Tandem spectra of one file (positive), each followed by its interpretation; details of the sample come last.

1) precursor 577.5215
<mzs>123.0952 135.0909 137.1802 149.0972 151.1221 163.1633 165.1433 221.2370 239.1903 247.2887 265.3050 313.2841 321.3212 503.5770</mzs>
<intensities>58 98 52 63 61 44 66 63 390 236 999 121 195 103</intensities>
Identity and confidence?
Ion formula probably C37H69O4+. A better scan would help confirm this. Much of the strong signal is not assigned to this ion. tR 1404 s.

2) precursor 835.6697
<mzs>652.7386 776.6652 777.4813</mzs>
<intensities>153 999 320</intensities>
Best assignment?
The ion is C47H93N2NaO6P+. A better scan would help confirm this. tR 1401 s.

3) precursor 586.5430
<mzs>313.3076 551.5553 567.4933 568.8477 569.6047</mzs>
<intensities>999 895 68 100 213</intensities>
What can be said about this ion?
The ion is C35H72NO5+. A better scan would help confirm this. Much of the strong signal is not assigned to this ion. tR 1403 s.

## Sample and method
Species: Homo sapiens
MS platform: LTQ Orbitrap Velos
Preparation in this study: Bligh-Dyer chloroform/methanol/water extraction with internal standards; reverse-phase CSH C18 LC-MS/MS on Velos Orbitrap, positive mode, 34 min gradient.
Run details: treatment: viral protein orf10 plasmid; strain: HEK293T; material: cells; time: 48 h
Project: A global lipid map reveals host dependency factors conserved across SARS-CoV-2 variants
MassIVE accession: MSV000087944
